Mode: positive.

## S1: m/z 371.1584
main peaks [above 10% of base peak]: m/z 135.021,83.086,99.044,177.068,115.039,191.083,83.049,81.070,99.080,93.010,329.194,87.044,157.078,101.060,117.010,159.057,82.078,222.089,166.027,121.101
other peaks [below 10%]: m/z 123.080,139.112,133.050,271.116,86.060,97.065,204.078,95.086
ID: Small ions: 139.112 C9H15O+, 133.050 C5H9O4+, 115.039 C5H7O3+, 101.060 C5H9O2+, 99.080 C6H11O+, 99.044 C5H7O2+, 87.044 C4H7O2+, 86.060 C4H8NO+, 83.086 C6H11+, 83.049 C5H7O+, 81.070 C6H9+. Elutes at 8.4 min.

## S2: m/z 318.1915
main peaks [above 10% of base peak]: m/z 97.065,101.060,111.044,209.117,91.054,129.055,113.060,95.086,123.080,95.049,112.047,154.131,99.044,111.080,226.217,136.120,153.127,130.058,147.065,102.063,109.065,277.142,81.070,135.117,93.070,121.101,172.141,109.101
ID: Best ion formula, uncertain: C15H28NO6+. (p = 0.60). Elutes at 8.5 min.
Annotated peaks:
- 81.070 C6H9+
- 91.054 C7H7+
- 93.070 C7H9+
- 95.049 C6H7O+
- 95.086 C7H11+
- 97.065 C6H9O+
- 99.044 C5H7O2+
- 101.060 C5H9O2+
- 109.065 C7H9O+
- 109.101 C8H13+
- 111.044 C6H7O2+
- 111.080 C7H11O+
- 113.060 C6H9O2+
- 129.055 C6H9O3+
- 135.117 C10H15+
- 147.065 C6H11O4+
- 153.127 C10H17O+
- 209.117 C12H17O3+

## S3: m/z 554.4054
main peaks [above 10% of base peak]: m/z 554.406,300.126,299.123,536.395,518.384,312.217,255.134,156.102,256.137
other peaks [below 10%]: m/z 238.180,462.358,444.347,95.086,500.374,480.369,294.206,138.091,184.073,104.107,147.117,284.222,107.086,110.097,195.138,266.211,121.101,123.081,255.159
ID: The ion is C31H56NO7+. This scan alone may not settle the call. Elutes at 8.5 min.

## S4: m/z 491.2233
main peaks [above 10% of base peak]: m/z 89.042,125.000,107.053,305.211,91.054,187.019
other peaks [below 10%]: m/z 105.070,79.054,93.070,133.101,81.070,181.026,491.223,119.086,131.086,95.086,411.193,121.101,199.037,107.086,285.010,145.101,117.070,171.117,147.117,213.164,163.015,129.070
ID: Small ions: 133.101 C10H13+, 105.070 C8H9+, 93.070 C7H9+, 91.054 C7H7+, 79.054 C6H7+. Elutes at 8.8 min.

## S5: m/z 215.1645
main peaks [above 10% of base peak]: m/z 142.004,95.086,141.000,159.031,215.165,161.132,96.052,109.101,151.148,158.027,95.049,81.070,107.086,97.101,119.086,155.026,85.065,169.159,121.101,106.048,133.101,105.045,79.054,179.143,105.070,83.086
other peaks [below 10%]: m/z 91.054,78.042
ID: C12H23O3+; most likely C12H22O3 as [M+H]+. No structure assigned. (p = 0.88). Elutes at 8.4 min.
Annotated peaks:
- 79.054 C6H7+
- 81.070 C6H9+
- 83.086 C6H11+
- 85.065 C5H9O+
- 91.054 C7H7+
- 95.049 C6H7O+
- 95.086 C7H11+
- 97.101 C7H13+
- 105.070 C8H9+
- 107.086 C8H11+
- 109.101 C8H13+
- 119.086 C9H11+ loss of C3H12O3
- 133.101 C10H13+ loss of C2H10O3
- 151.148 C11H19+ loss of CH2O2 + H2O
- 161.132 C12H17+ loss of 3 H2O
- 169.159 C11H21O+ loss of CH2O2
- 179.143 C12H19O+ loss of 2 H2O
- 215.165 C12H23O3+ precursor

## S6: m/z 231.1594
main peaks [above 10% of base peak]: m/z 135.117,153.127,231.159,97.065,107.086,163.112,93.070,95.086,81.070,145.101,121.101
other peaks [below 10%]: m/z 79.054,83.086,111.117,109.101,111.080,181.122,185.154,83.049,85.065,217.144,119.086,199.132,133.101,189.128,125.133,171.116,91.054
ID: [M+H]+ of C12H22O4; a weak lead is 11-methoxy-11-oxoundecanoic acid, COC(=O)CCCCCCCCCC(=O)O or something close to it. (p = 0.51). Elutes at 8.9 min.
Annotated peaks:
- 79.054 C6H7+
- 81.070 C6H9+
- 83.049 C5H7O+
- 83.086 C6H11+
- 85.065 C5H9O+
- 93.070 C7H9+
- 95.086 C7H11+
- 97.065 C6H9O+
- 107.086 C8H11+
- 109.101 C8H13+
- 111.080 C7H11O+
- 111.117 C8H15+
- 135.117 C10H15+ loss of C2H8O4
- 145.101 C11H13+ loss of CH10O4
- 153.127 C10H17O+ loss of C2H6O3
- 163.112 C11H15O+ loss of CH8O3
- 181.122 C11H17O2+ loss of CH6O2
- 185.154 C11H21O2+ loss of CH2O2
- 217.144 C11H21O4+ loss of CH2
- 231.159 C12H23O4+ precursor
Candidates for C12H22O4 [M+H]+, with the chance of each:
- 0.22 11-methoxy-11-oxoundecanoic acid, COC(=O)CCCCCCCCCC(=O)O
- 0.13 Dodecanedioic acid, O=C(O)CCCCCCCCCCC(=O)O
- 0.65 not listed

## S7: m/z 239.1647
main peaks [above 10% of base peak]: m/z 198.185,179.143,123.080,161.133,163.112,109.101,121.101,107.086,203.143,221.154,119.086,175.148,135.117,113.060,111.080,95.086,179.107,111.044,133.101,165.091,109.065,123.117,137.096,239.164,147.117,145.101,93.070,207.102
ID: C14H23O3+; most likely C14H22O3 as [M+H]+. No structure assigned. (p = 0.84). Elutes at 8.1 min.
Annotated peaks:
- 93.070 C7H9+
- 95.086 C7H11+
- 107.086 C8H11+
- 109.065 C7H9O+
- 109.101 C8H13+
- 111.044 C6H7O2+
- 111.080 C7H11O+
- 113.060 C6H9O2+
- 119.086 C9H11+
- 123.117 C9H15+
- 133.101 C10H13+
- 135.117 C10H15+
- 137.096 C9H13O+
- 145.101 C11H13+ loss of C3H10O3
- 147.117 C11H15+ loss of C3H8O3
- 161.133 C12H17+ loss of C2H6O3
- 163.112 C11H15O+ loss of C3H8O2
- 165.091 C10H13O2+ loss of C4H10O
- 175.148 C13H19+ loss of CH2O2 + H2O
- 179.107 C11H15O2+ loss of C3H8O
- 179.143 C12H19O+ loss of C2H4O2
- 203.143 C14H19O+ loss of 2 H2O
- 221.154 C14H21O2+ loss of H2O
- 239.164 C14H23O3+ precursor

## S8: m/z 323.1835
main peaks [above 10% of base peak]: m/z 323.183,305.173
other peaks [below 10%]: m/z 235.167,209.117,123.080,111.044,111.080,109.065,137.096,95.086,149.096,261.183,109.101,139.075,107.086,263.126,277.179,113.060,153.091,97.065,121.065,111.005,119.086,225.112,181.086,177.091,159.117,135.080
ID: Best ion formula, uncertain: C16H28NaO5+. (p = 0.73). Elutes at 8.1 min.
Annotated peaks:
- 95.086 C7H11+
- 97.065 C6H9O+
- 107.086 C8H11+
- 109.065 C7H9O+
- 109.101 C8H13+
- 111.005 C3H4NaO3+
- 111.044 C6H7O2+
- 111.080 C7H11O+
- 113.060 C6H9O2+
- 119.086 C9H11+
- 121.065 C8H9O+
- 135.080 C9H11O+
- 137.096 C9H13O+
- 139.075 C8H11O2+
- 149.096 C10H13O+
- 153.091 C9H13O2+
- 159.117 C12H15+
- 177.091 C11H13O2+
- 181.086 C10H13O3+
- 209.117 C12H17O3+
- 225.112 C12H17O4+ loss of C4H11NaO
- 235.167 C13H24NaO2+ loss of C3H4O3
- 261.183 C15H26NaO2+ loss of CH2O3
- 263.126 C13H20NaO4+ loss of C3H8O
- 305.173 C16H26NaO4+ loss of H2O
- 323.183 C16H28NaO5+ precursor

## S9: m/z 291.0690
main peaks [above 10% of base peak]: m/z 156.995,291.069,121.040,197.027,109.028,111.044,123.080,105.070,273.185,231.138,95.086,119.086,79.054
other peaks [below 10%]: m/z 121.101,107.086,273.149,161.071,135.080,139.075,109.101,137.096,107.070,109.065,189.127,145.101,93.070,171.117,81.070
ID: [M+H]+ of C15H14O4S; a weak lead is 4-((4-(Allyloxy)phenyl)sulfonyl)phenol, C=CCOc1ccc(S(=O)(=O)c2ccc(O)cc2)cc1 or something close to it. (p = 0.54). Elutes at 8.6 min.
Annotated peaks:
- 79.054 C6H7+
- 81.070 C6H9+
- 93.070 C7H9+
- 95.086 C7H11+
- 105.070 C8H9+
- 107.086 C8H11+
- 109.028 C6H5O2+
- 109.065 C7H9O+
- 111.044 C6H7O2+
- 119.086 C9H11+
- 135.080 C9H11O+
- 139.075 C8H11O2+
- 145.101 C11H13+
- 156.995 C6H5O3S+
- 171.117 C13H15+
- 197.027 C9H9O3S+ loss of C6H6O
- 291.069 C15H15O4S+ precursor
Candidates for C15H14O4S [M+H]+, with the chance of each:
- 0.17 4-((4-(Allyloxy)phenyl)sulfonyl)phenol, C=CCOc1ccc(S(=O)(=O)c2ccc(O)cc2)cc1
- 0.10 4-(4-hydroxyphenyl)sulfonyl-2-prop-2-enylphenol, C=CCc1cc(S(=O)(=O)c2ccc(O)cc2)ccc1O
- 0.73 not listed

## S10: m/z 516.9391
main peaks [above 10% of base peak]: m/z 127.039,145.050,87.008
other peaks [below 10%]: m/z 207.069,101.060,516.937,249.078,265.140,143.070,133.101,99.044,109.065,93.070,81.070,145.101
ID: Small ions: 145.050 C6H9O4+, 127.039 C6H7O3+, 87.008 C3H3O3+. Elutes at 8.4 min.

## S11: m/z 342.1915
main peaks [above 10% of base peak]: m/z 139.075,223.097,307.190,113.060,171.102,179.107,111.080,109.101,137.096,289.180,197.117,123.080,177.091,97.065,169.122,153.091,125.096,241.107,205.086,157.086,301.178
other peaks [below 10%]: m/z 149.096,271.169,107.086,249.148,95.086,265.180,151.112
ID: C17H28NO6+; most likely C17H24O6 as [M+NH4]+. No structure assigned. (p = 0.83). Elutes at 8.9 min.
Annotated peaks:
- 95.086 C7H11+
- 97.065 C6H9O+
- 107.086 C8H11+
- 109.101 C8H13+
- 111.080 C7H11O+
- 113.060 C6H9O2+
- 125.096 C8H13O+
- 137.096 C9H13O+
- 139.075 C8H11O2+
- 149.096 C10H13O+
- 151.112 C10H15O+
- 153.091 C9H13O2+
- 157.086 C8H13O3+
- 169.122 C10H17O2+
- 171.102 C9H15O3+
- 177.091 C11H13O2+
- 179.107 C11H15O2+
- 197.117 C11H17O3+
- 223.097 C12H15O4+
- 241.107 C12H17O5+
- 249.148 C15H21O3+ loss of C2H7NO3
- 265.180 C16H25O3+ loss of CH3NO3

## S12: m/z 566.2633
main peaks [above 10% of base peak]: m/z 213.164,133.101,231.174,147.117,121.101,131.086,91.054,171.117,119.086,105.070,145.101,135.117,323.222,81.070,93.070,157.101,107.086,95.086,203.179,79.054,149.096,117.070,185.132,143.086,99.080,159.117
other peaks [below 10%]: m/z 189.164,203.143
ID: Tentatively the lipid SQMG 16:4 (C25H40O11S, [M+NH4]+). (p = 0.56). Elutes at 8.6 min.
Annotated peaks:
- 79.054 C6H7+
- 81.070 C6H9+
- 91.054 C7H7+
- 93.070 C7H9+
- 95.086 C7H11+
- 99.080 C6H11O+
- 105.070 C8H9+
- 107.086 C8H11+
- 117.070 C9H9+
- 119.086 C9H11+
- 131.086 C10H11+
- 133.101 C10H13+
- 135.117 C10H15+
- 143.086 C11H11+
- 145.101 C11H13+
- 147.117 C11H15+
- 149.096 C10H13O+
- 157.101 C12H13+
- 159.117 C12H15+
- 171.117 C13H15+
- 185.132 C14H17+
- 189.164 C14H21+
- 203.143 C14H19O+
- 203.179 C15H23+
- 213.164 C16H21+
- 231.174 C16H23O+
- 323.222 C19H31O4+

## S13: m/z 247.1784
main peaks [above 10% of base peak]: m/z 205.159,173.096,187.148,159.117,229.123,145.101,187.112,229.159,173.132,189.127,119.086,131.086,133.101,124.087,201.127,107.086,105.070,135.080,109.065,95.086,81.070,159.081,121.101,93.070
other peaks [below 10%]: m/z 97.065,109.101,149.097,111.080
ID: Small ions: 111.080 C7H11O+, 109.101 C8H13+, 109.065 C7H9O+, 107.086 C8H11+, 97.065 C6H9O+, 95.086 C7H11+, 93.070 C7H9+, 81.070 C6H9+. Elutes at 8.3 min.

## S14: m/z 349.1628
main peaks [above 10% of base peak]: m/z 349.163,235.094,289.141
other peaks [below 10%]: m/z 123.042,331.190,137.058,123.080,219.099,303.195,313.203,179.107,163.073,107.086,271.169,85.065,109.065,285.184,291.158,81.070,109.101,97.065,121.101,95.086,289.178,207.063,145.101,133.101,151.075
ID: C17H26NaO6+; most likely C17H26O6 as [M+Na]+. No structure assigned. (p = 0.86). Elutes at 8.4 min.
Annotated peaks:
- 81.070 C6H9+
- 85.065 C5H9O+
- 95.086 C7H11+
- 97.065 C6H9O+
- 107.086 C8H11+
- 109.065 C7H9O+
- 109.101 C8H13+
- 123.042 C5H8NaO2+
- 133.101 C10H13+
- 137.058 C6H10NaO2+
- 145.101 C11H13+
- 151.075 C9H11O2+
- 163.073 C8H12NaO2+
- 179.107 C11H15O2+
- 207.063 C9H12NaO4+
- 219.099 C11H16NaO3+
- 235.094 C11H16NaO4+
- 289.141 C15H22NaO4+ loss of C2H4O2
- 349.163 C17H26NaO6+ precursor

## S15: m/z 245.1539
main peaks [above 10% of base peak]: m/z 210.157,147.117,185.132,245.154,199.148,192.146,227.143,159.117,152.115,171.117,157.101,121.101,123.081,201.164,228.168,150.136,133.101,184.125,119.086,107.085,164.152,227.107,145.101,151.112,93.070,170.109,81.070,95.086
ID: The ion is C16H21O2+. (p = 0.99). Elutes at 8.1 min.
Annotated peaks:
- 81.070 C6H9+
- 93.070 C7H9+
- 95.086 C7H11+
- 107.085 C8H11+
- 119.086 C9H11+
- 133.101 C10H13+
- 145.101 C11H13+
- 147.117 C11H15+ loss of C5H6O2
- 151.112 C10H15O+ loss of C6H6O
- 157.101 C12H13+ loss of C4H8O2
- 159.117 C12H15+ loss of C4H6O2
- 170.109 C13H14+•
- 171.117 C13H15+ loss of C3H6O2
- 184.125 C14H16+•
- 185.132 C14H17+ loss of C2H4O2
- 199.148 C15H19+ loss of CH2O2
- 201.164 C15H21+ loss of CO2
- 227.143 C16H19O+ loss of H2O
- 245.154 C16H21O2+ precursor

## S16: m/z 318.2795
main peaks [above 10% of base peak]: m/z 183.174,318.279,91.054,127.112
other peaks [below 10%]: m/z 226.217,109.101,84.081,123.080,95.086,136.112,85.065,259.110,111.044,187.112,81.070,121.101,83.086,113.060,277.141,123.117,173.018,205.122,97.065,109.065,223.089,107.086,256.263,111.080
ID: C21H36NO+; most likely C21H36NO as [M]+. No structure assigned. Likely class: Benzene and substituted derivatives. (p = 0.79). Elutes at 9.0 min.
Annotated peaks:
- 84.081 C5H10N+
- 91.054 C7H7+
- 95.086 C7H11+
- 109.101 C8H13+
- 127.112 C8H15O+
- 183.174 C12H23O+
- 226.217 C14H28NO+ loss of C7H8
- 318.279 C21H36NO+ precursor
Candidates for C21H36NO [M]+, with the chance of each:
- 0.19 CCCCCCCC(=O)CCCC[N+](C)(C)Cc1ccccc1 (in silico)
- 0.81 not listed

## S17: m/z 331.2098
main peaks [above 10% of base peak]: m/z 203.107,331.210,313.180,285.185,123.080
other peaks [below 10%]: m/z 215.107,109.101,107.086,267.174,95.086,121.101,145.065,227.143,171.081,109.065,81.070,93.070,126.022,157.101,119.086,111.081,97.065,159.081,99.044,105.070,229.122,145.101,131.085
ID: Small ions: 157.101 C12H13+, 119.086 C9H11+, 111.081 C7H11O+, 109.101 C8H13+, 109.065 C7H9O+, 107.086 C8H11+, 95.086 C7H11+, 93.070 C7H9+, 81.070 C6H9+. Elutes at 8.1 min.

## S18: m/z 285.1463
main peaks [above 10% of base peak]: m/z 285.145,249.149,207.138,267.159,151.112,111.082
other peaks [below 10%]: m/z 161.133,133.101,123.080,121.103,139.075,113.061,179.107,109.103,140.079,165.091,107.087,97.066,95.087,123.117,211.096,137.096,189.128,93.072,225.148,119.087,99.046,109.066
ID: Best ion formula, uncertain: C16H22NaO3+. This ion alone may not settle the call. (p = 0.89). Elutes at 8.1 min.
Annotated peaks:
- 123.117 C9H15+
- 133.101 C10H13+
- 137.096 C9H13O+
- 139.075 C8H11O2+
- 151.112 C10H15O+
- 161.133 C12H17+
- 165.091 C10H13O2+
- 179.107 C11H15O2+
- 189.128 C13H17O+ loss of C3H5NaO2
- 207.138 C13H19O2+ loss of C3H3NaO
- 225.148 C13H21O3+ loss of C3HNa
- 249.149 C15H21O3+ loss of CHNa
- 285.145 C16H22NaO3+ precursor

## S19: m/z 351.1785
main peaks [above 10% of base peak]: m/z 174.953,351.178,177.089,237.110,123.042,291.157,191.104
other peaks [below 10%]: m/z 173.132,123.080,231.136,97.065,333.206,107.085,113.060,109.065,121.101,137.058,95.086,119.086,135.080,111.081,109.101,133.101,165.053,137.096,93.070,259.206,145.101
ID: The ion is C17H28NaO6+. This ion alone may not settle the call. (p = 0.95). Elutes at 8.7 min.
Annotated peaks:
- 95.086 C7H11+
- 97.065 C6H9O+
- 107.085 C8H11+
- 109.065 C7H9O+
- 109.101 C8H13+
- 111.081 C7H11O+
- 113.060 C6H9O2+
- 119.086 C9H11+
- 123.042 C5H8NaO2+
- 135.080 C9H11O+
- 137.058 C6H10NaO2+
- 173.132 C13H17+
- 177.089 C9H14NaO2+
- 191.104 C10H16NaO2+
- 231.136 C13H20NaO2+
- 237.110 C11H18NaO4+
- 291.157 C15H24NaO4+ loss of C2H4O2
- 351.178 C17H28NaO6+ precursor

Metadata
Source given for the study: environmental samples
Instrument: Q Exactive
Preparation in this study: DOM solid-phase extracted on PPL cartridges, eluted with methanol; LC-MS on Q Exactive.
Run details: extract: PPL solid-phase extraction, methanol; material: seawater dissolved organic matter (PPL extract); setting: water depth 2 m
Project: DOM - Patagonia Fjord
Keywords: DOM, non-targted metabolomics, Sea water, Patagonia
